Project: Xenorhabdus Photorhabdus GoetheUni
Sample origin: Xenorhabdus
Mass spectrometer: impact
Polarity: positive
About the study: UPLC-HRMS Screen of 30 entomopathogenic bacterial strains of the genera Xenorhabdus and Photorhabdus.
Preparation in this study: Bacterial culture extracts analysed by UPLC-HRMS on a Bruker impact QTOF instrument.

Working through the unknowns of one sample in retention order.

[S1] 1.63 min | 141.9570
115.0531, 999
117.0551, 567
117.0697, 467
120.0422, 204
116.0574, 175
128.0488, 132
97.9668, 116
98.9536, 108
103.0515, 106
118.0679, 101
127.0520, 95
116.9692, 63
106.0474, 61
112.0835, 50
Mass differences fit CO2 to 97.9668.

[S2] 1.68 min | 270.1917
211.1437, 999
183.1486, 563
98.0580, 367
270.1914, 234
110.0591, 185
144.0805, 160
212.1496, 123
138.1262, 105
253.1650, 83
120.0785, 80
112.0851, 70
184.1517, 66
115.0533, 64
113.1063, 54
Ion formula C12H24N5O2+; adduct and structure open. A better scan would help confirm this.

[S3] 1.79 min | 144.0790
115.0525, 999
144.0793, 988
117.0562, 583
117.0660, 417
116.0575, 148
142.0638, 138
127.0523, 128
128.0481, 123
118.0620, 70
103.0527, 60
Mass differences fit NH3 to 127.0523. Fragments with one fitting formula: 142.0638 C10H8N+, 128.0481 C9H6N+, 127.0523 C10H7+, 115.0525 C9H7+, 103.0527 C8H7+.

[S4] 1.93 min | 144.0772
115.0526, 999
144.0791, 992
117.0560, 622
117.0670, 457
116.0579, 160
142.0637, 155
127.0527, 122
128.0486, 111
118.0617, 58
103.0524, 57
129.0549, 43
Fragments with one fitting formula: 127.0527 C10H7+, 115.0526 C9H7+, 103.0524 C8H7+.

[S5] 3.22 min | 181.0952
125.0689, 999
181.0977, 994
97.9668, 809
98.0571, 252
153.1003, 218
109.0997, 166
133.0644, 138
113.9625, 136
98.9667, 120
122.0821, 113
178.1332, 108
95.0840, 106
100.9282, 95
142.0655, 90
Mass differences fit CO to 153.1003. Fragments with one fitting formula: 109.0997 C8H13+, 95.0840 C7H11+.

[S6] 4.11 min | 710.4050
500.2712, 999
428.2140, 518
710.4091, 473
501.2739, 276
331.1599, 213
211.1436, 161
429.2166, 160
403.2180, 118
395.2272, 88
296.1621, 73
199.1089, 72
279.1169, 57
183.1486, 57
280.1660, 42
Best ion formula, uncertain: C33H56N7O10+. Estimated probability 0.60.
Fragment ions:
- 199.1089 C14H15O+
- 280.1660 C19H22NO+
- 296.1621 C19H22NO2+
- 403.2180 C22H31N2O5+
- 428.2140 C23H30N3O5+
- 500.2712 C27H38N3O6+
- 710.4091 C33H56N7O10+ precursor

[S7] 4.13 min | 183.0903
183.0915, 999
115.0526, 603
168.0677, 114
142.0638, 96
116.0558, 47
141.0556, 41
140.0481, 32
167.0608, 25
Ranked ion formulas (unconfirmed): C12H11N2+ (score 0.78, explains 64%). If right, neutral C12H10N2, [M+H]+. Under C12H11N2+: fragment formulas: 142.0638 C10H8N+, 140.0481 C10H6N+, 115.0526 C9H7+.

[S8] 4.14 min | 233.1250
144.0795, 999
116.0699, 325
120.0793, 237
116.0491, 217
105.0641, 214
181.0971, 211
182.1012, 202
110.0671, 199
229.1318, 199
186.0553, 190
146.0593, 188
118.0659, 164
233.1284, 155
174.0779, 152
Fragments with one fitting formula: 120.0793 C8H10N+, 116.0699 C5H10NO2+, 105.0641 C3H9N2O2+. Possible markers: 120.0793 (phenylalanine immonium).

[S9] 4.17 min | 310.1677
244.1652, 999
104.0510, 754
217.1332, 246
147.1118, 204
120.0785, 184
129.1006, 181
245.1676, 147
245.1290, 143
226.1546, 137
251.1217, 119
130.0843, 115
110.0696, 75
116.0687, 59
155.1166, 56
Fragments with one fitting formula: 155.1166 C8H15N2O+, 116.0687 C5H10NO2+, 110.0696 C5H8N3+. Ranked ion formulas (unconfirmed): C13H28NO5S+ (score 0.10, explains 43%).

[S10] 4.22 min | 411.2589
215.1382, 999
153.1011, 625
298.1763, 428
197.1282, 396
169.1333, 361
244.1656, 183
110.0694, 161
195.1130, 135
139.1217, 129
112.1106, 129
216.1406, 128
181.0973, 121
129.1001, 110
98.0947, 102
Best ion formula, uncertain: C20H35N4O5+. A better scan would help confirm this.

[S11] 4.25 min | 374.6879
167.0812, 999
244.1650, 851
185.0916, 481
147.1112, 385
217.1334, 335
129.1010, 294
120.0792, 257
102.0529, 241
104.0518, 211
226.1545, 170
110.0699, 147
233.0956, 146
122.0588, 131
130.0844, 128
Fragments with one fitting formula: 147.1112 C6H15N2O2+, 120.0792 C8H10N+, 110.0699 C5H8N3+. Possible markers: 120.0792 (phenylalanine immonium).

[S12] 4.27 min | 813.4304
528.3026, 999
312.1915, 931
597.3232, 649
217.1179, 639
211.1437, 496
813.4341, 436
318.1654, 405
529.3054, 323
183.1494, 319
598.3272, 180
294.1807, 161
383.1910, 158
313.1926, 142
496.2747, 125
Ion C36H61N8O13+, likely [M+H]+ of C36H60N8O13; structure open. Estimated probability 0.81.
Fragment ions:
- 217.1179 C10H13N6+
- 496.2747 C28H38N3O5+
- 813.4341 C36H61N8O13+ precursor

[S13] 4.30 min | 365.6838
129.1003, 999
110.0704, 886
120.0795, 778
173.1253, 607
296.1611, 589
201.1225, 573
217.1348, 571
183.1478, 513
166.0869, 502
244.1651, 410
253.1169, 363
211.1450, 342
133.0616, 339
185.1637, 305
Fragments with one fitting formula: 120.0795 C8H10N+. Possible markers: 120.0795 (phenylalanine immonium).

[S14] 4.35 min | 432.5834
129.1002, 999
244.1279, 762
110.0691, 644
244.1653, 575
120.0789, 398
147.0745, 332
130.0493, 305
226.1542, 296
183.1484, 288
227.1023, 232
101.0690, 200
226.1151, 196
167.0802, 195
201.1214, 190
Fragments with one fitting formula: 147.0745 C5H11N2O3+, 130.0493 C5H8NO3+, 120.0789 C8H10N+, 101.0690 C4H9N2O+. Possible markers: 120.0789 (phenylalanine immonium).

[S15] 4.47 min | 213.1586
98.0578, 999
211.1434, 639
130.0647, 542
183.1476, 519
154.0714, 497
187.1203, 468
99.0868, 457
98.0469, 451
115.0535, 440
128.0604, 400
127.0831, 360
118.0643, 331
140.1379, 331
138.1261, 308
Best ion formula, uncertain: C11H21N2O2+. A better scan would help confirm this. Much of the strong signal is not assigned to this ion.

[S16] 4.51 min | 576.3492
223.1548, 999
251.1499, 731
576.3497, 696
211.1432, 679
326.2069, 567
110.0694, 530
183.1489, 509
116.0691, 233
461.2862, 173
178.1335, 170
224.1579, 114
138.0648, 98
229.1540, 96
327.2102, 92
Fragments with one fitting formula: 116.0691 C5H10NO2+, 110.0694 C5H8N3+. Possible markers: 110.0694 (histidine immonium).

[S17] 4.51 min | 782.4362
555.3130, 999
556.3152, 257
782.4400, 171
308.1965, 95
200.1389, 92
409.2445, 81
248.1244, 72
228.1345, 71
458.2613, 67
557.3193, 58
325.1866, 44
Tentatively CCC(C)C(NC(=O)C(N)CC(N)=O)C(=O)N1CCCC1C(=O)N1CCCC1C(=O)NC(CC(C)C)C(=O)NC(C(=O)NC(CCC(N)=O)C(=O)O)C(C)O or a related isomer (C35H59N9O11, [M+H]+). Class: Polypeptides. Estimated probability 0.52.
Structure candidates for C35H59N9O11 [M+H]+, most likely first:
- CCC(C)C(NC(=O)C(N)CC(N)=O)C(=O)N1CCCC1C(=O)N1CCCC1C(=O)NC(CC(C)C)C(=O)NC(C(=O)NC(CCC(N)=O)C(=O)O)C(C)O 0.26
- not listed 0.74
Fragment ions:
- 409.2445 C25H33N2O3+
- 782.4400 C35H60N9O11+ precursor

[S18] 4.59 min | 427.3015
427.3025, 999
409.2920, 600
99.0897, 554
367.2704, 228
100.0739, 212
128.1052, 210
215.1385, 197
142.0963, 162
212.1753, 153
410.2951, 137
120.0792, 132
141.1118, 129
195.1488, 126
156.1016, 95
Fragments with one fitting formula: 141.1118 C6H13N4+, 120.0792 C8H10N+. Possible markers: 120.0792 (phenylalanine immonium).

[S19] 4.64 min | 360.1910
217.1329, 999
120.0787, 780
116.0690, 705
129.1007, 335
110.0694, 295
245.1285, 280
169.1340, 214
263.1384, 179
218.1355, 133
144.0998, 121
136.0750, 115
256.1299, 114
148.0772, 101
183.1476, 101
Ion formula C19H26N3O4+; adduct and structure open. Class: Polypeptides. Estimated probability 1.00.
Fragment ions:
- 110.0694 C5H8N3+
- 116.0690 C5H10NO2+
- 120.0787 C8H10N+
- 129.1007 C6H13N2O+
- 136.0750 C8H10NO+
- 144.0998 C7H14NO2+
- 183.1476 C10H19N2O+
- 256.1299 C16H18NO2+
- 263.1384 C17H17N3+•

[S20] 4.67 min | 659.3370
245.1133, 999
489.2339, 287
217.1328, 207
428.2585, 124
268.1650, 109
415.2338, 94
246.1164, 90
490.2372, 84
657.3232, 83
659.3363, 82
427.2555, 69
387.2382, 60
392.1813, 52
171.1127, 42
Likely CC(NC(=O)C(N)C(C)C)C(=O)N1CCCC1C(=O)NC(Cc1ccccc1)C(=O)N1CCCC1C(=O)NC(CCC(=O)O)C(=O)O or a close isomer (C32H46N6O9, [M+H]+). Class: Carboxylic acids and derivatives. Estimated probability 0.78.
Structure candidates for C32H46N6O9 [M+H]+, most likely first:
- CC(NC(=O)C(N)C(C)C)C(=O)N1CCCC1C(=O)NC(Cc1ccccc1)C(=O)N1CCCC1C(=O)NC(CCC(=O)O)C(=O)O 0.78
- not listed 0.22
Fragment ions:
- 387.2382 C26H31N2O+
- 392.1813 C24H26NO4+
- 427.2555 C25H35N2O4+
- 489.2339 C29H33N2O5+
- 659.3363 C32H47N6O9+ precursor

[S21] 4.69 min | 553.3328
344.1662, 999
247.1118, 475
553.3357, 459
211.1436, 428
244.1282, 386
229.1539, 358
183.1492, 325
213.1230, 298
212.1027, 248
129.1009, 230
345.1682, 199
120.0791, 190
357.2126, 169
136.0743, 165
Ion C26H45N6O7+, likely [M+H]+ of C26H44N6O7; structure open. A better scan would help confirm this. Estimated probability 0.86.
Fragment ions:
- 120.0791 C8H10N+
- 129.1009 C6H13N2O+
- 136.0743 C8H10NO+
- 213.1230 C13H15N3+•
- 229.1539 C14H19N3+•
- 247.1118 C7H15N6O4+
- 344.1662 C16H26NO7+
- 357.2126 C21H29N2O3+

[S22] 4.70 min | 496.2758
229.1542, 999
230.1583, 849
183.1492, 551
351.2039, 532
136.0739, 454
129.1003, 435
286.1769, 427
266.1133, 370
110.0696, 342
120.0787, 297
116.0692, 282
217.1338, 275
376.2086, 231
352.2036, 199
Ion C23H38N5O7+, likely [M+H]+ of C23H37N5O7; structure open. Class: Polypeptides. A better scan would help confirm this. Estimated probability 0.86.
Structure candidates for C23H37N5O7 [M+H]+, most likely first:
- CCC(C)C(NC(=O)C1CCCN1C(=O)CNC(=O)C1CCC(=O)N1)C(=O)NC(C(=O)O)C(C)C (in silico) 0.12
- CC(C)CC(NC(=O)C1CCCN1C(=O)CNC(=O)C1CCC(=O)N1)C(=O)NC(C(=O)O)C(C)C (in silico) 0.03
- not listed 0.85
Fragment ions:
- 110.0696 C5H8N3+
- 116.0692 C5H10NO2+
- 120.0787 C8H10N+
- 129.1003 C6H13N2O+
- 136.0739 C8H10NO+
- 229.1542 C14H19N3+•
- 230.1583 C9H20N5O2+
- 286.1769 C18H24NO2+
- 351.2039 C22H27N2O2+
- 352.2036 C14H30N3O7+

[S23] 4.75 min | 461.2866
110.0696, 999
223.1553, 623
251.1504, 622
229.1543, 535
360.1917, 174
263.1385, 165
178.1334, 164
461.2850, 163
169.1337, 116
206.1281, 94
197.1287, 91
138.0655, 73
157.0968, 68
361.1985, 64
Best ion formula, uncertain: C23H37N6O4+. Estimated probability 0.57.
Fragment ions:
- 110.0696 C5H8N3+
- 138.0655 C6H8N3O+
- 178.1334 C12H18O+•
- 223.1553 C13H21NO2+•
- 229.1543 C14H19N3+•
- 251.1504 C17H19N2+
- 360.1917 C22H24N4O+•
- 361.1985 C22H25N4O+
- 461.2850 C23H37N6O4+ precursor

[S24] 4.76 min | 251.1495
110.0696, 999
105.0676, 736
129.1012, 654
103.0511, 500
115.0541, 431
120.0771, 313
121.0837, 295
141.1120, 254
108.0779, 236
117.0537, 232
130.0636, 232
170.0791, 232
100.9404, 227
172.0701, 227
Fragments with one fitting formula: 130.0636 C9H8N+, 129.1012 C6H13N2O+, 117.0537 C5H9O3+, 110.0696 C5H8N3+. Possible markers: 130.0636 (indole methylene), 110.0696 (histidine immonium).

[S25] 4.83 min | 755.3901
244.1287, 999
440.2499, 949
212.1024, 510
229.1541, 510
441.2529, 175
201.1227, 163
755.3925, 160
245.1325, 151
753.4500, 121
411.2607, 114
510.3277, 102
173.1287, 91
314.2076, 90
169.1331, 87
Ion C33H55N8O12+, likely [M+H]+ of C33H54N8O12; structure open. A better scan would help confirm this. Estimated probability 0.89.
Fragment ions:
- 229.1541 C14H19N3+•
- 244.1287 C11H14N7+
- 314.2076 C20H28NO2+
- 411.2607 C25H35N2O3+
- 440.2499 C25H34N3O4+
- 755.3925 C33H55N8O12+ precursor

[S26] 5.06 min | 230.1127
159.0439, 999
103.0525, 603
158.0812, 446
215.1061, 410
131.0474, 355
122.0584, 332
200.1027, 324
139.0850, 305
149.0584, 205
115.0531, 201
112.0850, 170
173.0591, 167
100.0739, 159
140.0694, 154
Fragments with one fitting formula: 140.0694 C7H10NO2+, 112.0850 C5H10N3+, 103.0525 C8H7+.

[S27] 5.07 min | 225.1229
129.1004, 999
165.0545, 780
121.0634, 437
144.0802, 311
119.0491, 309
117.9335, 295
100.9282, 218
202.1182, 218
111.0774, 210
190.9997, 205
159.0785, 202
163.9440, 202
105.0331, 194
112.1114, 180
Ion C11H17N2O3+, likely [M+H]+ of C11H16N2O3; structure open.

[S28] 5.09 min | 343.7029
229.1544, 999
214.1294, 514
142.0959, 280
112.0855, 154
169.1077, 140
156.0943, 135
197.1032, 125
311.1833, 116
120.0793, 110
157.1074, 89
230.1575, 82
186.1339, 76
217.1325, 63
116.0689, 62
Fragments with one fitting formula: 142.0959 C6H12N3O+, 120.0793 C8H10N+, 116.0689 C5H10NO2+, 112.0855 C5H10N3+.

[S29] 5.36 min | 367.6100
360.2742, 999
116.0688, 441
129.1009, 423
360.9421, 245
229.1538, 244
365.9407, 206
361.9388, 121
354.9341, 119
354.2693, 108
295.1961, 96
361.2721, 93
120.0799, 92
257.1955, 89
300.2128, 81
Fragments with one fitting formula: 120.0799 C8H10N+, 116.0688 C5H10NO2+.
